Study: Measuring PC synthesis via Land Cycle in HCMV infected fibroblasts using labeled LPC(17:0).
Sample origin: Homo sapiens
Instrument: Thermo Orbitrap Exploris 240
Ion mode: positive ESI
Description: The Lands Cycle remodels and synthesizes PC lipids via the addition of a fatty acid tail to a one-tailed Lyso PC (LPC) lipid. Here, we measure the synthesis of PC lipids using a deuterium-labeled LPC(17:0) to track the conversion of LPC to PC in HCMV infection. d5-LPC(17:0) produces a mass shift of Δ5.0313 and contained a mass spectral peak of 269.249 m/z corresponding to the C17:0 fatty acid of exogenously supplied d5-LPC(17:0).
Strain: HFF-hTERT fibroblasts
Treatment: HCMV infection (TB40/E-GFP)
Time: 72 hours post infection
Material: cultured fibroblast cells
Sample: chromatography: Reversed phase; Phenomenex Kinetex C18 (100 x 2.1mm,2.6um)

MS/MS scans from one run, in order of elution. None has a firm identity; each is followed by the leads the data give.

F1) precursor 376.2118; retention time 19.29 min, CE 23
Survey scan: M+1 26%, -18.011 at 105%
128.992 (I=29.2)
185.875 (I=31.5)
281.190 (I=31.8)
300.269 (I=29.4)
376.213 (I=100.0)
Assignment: Best ion formula, uncertain: C21H30NO5+.

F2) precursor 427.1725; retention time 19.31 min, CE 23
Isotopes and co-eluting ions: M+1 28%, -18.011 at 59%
51.981 (I=1.3)
71.086 (I=1.5) "C5H11+"
81.070 (I=2.7) "C6H9+"
127.111 (I=1.3) "C8H15O+"
155.143 (I=1.7) "C10H19O+"
156.146 (I=1.9)
171.854 (I=1.3)
228.968 (I=1.9)
427.172 (I=100.0) "C22H28NaO7+ precursor"
Assignment: Best ion formula, uncertain: C22H28NaO7+. This ion alone may not settle the call.

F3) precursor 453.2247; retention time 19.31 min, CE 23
57.070 (I=5.1) "C4H9+"
71.086 (I=4.1) "C5H11+"
81.070 (I=10.1) "C6H9+"
95.086 (I=4.9) "C7H11+"
109.101 (I=4.3) "C8H13+"
127.112 (I=5.3) "C8H15O+"
155.143 (I=6.2) "C10H19O+"
183.174 (I=5.0) "C12H23O+"
211.205 (I=3.1) "C14H27O+"
453.224 (I=100.0) "C25H34NaO6+ precursor"
Assignment: Best ion formula, uncertain: C25H34NaO6+. This ion alone may not settle the call. The spectrum may be mixed.

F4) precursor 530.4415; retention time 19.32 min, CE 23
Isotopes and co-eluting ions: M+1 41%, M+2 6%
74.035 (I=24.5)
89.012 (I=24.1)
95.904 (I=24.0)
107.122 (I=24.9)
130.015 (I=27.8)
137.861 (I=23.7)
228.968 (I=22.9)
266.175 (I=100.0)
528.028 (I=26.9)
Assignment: Composition C30H60NO6+; not identified further. A better scan would help confirm this.

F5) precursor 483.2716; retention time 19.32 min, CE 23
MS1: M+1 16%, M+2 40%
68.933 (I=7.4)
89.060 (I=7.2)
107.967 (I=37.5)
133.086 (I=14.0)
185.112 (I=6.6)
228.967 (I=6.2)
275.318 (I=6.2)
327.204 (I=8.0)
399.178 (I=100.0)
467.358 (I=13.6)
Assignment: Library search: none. Formula: undetermined.

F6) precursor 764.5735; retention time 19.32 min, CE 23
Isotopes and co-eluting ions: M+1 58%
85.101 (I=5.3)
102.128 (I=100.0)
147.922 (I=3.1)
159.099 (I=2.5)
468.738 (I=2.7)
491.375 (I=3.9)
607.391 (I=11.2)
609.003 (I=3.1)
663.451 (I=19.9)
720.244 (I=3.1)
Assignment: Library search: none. Formula: undetermined.

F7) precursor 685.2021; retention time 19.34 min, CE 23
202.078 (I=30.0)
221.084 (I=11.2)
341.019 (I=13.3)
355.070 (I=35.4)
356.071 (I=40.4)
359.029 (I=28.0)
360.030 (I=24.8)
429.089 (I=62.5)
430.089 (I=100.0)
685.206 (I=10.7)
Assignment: Likely siloxane background ion. The spectrum may be mixed.

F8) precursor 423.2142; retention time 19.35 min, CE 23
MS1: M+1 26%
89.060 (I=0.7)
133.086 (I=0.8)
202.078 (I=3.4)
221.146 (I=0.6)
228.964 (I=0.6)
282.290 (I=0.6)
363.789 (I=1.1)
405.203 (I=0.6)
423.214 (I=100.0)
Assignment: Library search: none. Formula: undetermined.

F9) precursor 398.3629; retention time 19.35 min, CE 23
57.070 (I=14.6) "C4H9+"
81.070 (I=19.3) "C6H9+"
116.107 (I=51.9) "C6H14NO+"
127.112 (I=22.5) "C8H15O+"
134.118 (I=54.2) "C6H16NO2+"
155.143 (I=18.6) "C10H19O+"
156.147 (I=10.1)
202.078 (I=20.7)
380.353 (I=49.0) "C24H46NO2+ (H2O lost)"
398.363 (I=100.0) "C24H48NO3+ precursor"
Assignment: Tentatively the lipid FA 18:1 amide of diisopropanolamine (C24H47NO3, [M+H]+). The spectrum may be mixed.

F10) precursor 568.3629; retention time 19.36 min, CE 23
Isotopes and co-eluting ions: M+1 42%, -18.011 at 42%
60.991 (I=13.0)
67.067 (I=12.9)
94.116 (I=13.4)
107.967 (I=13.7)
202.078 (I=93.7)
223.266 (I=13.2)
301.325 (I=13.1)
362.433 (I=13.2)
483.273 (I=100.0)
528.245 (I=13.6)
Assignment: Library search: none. Candidate ion formulas, none certain: C34H50NO6+ (38% of fragment height).

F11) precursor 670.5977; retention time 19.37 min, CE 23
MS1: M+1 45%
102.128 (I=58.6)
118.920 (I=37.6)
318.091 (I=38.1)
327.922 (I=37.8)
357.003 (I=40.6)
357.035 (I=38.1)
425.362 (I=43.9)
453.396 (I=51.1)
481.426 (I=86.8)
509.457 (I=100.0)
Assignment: Composition C40H80NO6+; not identified further.

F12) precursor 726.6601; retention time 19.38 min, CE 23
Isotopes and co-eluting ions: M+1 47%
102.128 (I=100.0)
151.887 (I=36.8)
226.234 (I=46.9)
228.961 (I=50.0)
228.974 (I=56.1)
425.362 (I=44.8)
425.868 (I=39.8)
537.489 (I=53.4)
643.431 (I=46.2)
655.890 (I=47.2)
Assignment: Composition C44H88NO6+; not identified further. A better scan would help confirm this.

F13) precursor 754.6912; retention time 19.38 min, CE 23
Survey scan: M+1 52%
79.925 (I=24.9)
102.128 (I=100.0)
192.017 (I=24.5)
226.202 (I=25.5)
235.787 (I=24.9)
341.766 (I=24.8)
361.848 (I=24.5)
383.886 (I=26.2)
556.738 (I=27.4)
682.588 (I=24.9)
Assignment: Best ion formula, uncertain: C46H92NO6+. Some main peaks are unassigned, so the spectrum may be mixed.

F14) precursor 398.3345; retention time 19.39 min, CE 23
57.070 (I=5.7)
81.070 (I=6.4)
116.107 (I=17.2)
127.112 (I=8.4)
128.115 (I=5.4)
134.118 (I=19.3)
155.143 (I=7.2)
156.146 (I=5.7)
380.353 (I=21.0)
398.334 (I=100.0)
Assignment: Composition C24H45O4+; not identified further. The selected precursor is its M+1 isotope peak. The spectrum may be mixed.

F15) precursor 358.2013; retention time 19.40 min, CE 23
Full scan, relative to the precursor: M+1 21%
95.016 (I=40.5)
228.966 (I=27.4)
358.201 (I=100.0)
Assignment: Best ion formula, uncertain: C21H28NO4+. A better scan would help confirm this.
